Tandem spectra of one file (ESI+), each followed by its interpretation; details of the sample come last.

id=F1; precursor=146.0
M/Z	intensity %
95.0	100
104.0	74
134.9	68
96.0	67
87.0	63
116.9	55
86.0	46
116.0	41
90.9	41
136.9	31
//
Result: Likely inorganic or metal-containing ion. This scan alone may not settle the call. It comes off at 0.5 min.

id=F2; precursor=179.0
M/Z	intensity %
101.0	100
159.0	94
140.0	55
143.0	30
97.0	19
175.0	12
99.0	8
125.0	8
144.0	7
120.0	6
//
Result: Ion formula C4H12NaO2S2+; adduct and structure open. This ion alone may not settle the call. It comes off at 0.6 min.

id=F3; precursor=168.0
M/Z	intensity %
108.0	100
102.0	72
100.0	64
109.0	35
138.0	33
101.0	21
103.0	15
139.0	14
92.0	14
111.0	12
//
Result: Reads as magnesium adduct ion (MgC5H8N2OS+). It comes off at 0.7 min.

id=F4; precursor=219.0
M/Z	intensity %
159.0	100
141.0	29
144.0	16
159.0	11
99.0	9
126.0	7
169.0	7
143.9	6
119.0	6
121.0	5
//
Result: Likely inorganic or metal-containing ion. This scan alone may not settle the call. It comes off at 0.7 min.

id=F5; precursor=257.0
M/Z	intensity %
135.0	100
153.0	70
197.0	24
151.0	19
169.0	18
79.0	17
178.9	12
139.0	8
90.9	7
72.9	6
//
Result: Likely inorganic or metal-containing ion. It comes off at 0.9 min.

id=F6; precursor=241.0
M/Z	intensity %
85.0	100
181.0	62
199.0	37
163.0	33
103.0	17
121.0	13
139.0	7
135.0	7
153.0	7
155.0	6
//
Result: Likely inorganic or metal-containing ion. It comes off at 0.9 min.

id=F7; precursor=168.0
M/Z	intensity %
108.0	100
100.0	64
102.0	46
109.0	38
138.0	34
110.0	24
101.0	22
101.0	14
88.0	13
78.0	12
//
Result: Reads as magnesium adduct ion (MgC5H8N2OS+). It comes off at 1.2 min.

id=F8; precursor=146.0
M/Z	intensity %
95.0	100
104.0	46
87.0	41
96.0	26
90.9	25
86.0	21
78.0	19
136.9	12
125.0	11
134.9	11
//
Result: Likely inorganic or metal-containing ion. This scan alone may not settle the call. It comes off at 1.3 min.

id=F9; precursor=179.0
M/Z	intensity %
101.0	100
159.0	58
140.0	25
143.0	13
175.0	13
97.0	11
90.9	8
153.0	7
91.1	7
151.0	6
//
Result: Tentative composition C4H12NaO2S2+. This scan alone may not settle the call. It comes off at 1.3 min.

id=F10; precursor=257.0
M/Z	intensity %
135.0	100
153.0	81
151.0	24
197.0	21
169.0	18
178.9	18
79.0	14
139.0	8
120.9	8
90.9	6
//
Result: Likely inorganic or metal-containing ion. It comes off at 1.4 min.

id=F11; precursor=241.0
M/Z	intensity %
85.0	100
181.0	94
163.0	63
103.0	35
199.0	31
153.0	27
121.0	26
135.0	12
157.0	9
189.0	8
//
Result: Likely inorganic or metal-containing ion. It comes off at 1.4 min.

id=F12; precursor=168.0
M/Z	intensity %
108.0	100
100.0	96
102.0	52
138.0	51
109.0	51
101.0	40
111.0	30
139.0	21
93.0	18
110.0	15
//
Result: Reads as magnesium adduct ion (MgC5H8N2OS+). It comes off at 1.5 min.

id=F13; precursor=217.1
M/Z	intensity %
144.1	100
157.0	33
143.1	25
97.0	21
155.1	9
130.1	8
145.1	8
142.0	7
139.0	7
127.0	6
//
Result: Fragment formulas: 155.1 C10H7N2+, 144.1 C10H10N+. C12H13N2O2+; most likely C12H12N2O2 as [M+H]+. No structure assigned. Class: Indoles and derivatives. It comes off at 2.0 min.

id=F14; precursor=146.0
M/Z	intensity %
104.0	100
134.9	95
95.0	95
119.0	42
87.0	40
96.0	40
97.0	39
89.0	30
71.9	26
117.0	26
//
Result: Likely inorganic or metal-containing ion. This scan alone may not settle the call. It comes off at 2.0 min.

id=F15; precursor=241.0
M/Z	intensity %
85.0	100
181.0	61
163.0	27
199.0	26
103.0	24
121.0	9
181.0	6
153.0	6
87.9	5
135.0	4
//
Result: Likely inorganic or metal-containing ion. It comes off at 2.1 min.

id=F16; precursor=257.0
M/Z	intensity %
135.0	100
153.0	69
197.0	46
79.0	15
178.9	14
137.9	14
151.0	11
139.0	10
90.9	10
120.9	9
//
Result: Likely inorganic or metal-containing ion. It comes off at 2.1 min.

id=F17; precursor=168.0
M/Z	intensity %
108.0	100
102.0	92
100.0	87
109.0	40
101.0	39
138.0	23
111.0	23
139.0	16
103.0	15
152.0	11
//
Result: Reads as magnesium adduct ion (MgC5H8N2OS+). It comes off at 2.2 min.

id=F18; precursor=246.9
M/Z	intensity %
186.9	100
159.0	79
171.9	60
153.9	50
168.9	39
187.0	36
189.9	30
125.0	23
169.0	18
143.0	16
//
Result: Likely inorganic or metal-containing ion. This scan alone may not settle the call. It comes off at 2.5 min.

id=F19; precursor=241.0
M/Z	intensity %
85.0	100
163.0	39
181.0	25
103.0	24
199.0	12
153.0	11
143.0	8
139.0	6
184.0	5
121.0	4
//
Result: Likely inorganic or metal-containing ion. It comes off at 2.8 min.

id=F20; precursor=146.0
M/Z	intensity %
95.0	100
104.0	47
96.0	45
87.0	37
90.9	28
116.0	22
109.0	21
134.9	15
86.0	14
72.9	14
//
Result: Likely inorganic or metal-containing ion. This scan alone may not settle the call. It comes off at 2.8 min.

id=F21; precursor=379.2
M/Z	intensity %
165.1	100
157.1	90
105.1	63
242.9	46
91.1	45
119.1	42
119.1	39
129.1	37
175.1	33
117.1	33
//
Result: Fragments: 165.1 C9H9O3+, 157.1 C11H9O+. Tentative composition C20H27O7+. It comes off at 3.3 min.

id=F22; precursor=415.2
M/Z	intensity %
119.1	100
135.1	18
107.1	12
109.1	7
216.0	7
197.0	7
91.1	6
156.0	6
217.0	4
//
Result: Fragments: 135.1 C9H11O+, 119.1 C9H11+, 107.1 C8H11+. C24H31O6+; most likely C24H30O6 as [M+H]+. No structure assigned. It comes off at 3.6 min.

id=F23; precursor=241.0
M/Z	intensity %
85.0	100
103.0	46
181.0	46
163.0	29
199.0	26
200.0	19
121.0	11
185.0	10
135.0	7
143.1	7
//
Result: Likely inorganic or metal-containing ion. It comes off at 3.6 min.

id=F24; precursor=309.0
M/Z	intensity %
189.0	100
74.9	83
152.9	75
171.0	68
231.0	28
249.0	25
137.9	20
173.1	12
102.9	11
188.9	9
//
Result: Likely inorganic or metal-containing ion. It comes off at 3.6 min.

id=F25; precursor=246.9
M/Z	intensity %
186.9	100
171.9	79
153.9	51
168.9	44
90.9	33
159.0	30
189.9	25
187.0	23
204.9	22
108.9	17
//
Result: Likely inorganic or metal-containing ion. This scan alone may not settle the call. It comes off at 3.7 min.

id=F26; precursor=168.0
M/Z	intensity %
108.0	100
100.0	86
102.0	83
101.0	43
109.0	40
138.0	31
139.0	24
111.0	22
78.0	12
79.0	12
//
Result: Reads as magnesium adduct ion (MgC5H8N2OS+). It comes off at 3.8 min.

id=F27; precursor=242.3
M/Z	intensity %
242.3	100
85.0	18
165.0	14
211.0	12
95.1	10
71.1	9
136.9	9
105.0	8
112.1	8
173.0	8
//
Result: Tentative composition C16H36N+. This scan alone may not settle the call. It comes off at 3.8 min.

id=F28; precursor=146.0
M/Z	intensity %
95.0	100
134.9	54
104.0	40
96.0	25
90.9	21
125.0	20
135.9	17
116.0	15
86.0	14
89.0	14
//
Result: Likely inorganic or metal-containing ion. This scan alone may not settle the call. It comes off at 3.9 min.

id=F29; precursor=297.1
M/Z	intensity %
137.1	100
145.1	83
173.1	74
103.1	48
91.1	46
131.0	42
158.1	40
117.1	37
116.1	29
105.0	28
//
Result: Main product ions: 173.1 C12H13O+, 145.1 C10H9O+, 137.1 C8H9O2+. C19H21O3+; most likely C19H20O3 as [M+H]+. No structure assigned. It comes off at 3.9 min.
Ranked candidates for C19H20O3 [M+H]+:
- C=CCc1ccc2c(c1)C(C)C(c1ccc(O)c(OC)c1)O2: 0.12
- none of these: 0.88

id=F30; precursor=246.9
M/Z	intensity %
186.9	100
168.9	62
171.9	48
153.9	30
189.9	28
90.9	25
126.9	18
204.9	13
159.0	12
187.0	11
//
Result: Likely inorganic or metal-containing ion. This scan alone may not settle the call. It comes off at 4.1 min.

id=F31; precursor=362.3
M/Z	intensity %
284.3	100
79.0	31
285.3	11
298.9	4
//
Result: Tentative composition C23H40NO2+. This scan alone may not settle the call. It comes off at 4.9 min.

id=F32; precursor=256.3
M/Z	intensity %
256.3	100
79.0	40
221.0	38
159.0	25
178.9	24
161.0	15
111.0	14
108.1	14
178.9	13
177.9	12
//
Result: Tentative composition C16H34NO+. This scan alone may not settle the call. It comes off at 5.0 min.

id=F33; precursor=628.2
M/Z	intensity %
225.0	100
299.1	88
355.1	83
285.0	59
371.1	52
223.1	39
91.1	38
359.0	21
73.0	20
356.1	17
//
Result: Likely siloxane background ion. It comes off at 5.1 min.

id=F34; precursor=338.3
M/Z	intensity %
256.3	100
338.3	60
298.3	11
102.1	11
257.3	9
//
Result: Peaks explained: 298.3 C19H40NO+, 256.3 C16H34NO+, 102.1 C5H12NO+. [M+H]+ of C22H43NO; a weak lead is N-cyclohexylhexadecanamide, CCCCCCCCCCCCCCCC(=O)NC1CCCCC1 or something close to it. It comes off at 5.2 min.
Ranked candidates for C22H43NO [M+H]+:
- N-cyclohexylhexadecanamide, CCCCCCCCCCCCCCCC(=O)NC1CCCCC1: 0.70
- none of these: 0.30

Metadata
Instrument: Maxis II HD Bruker q-TOF
This injection: run type: standard
Data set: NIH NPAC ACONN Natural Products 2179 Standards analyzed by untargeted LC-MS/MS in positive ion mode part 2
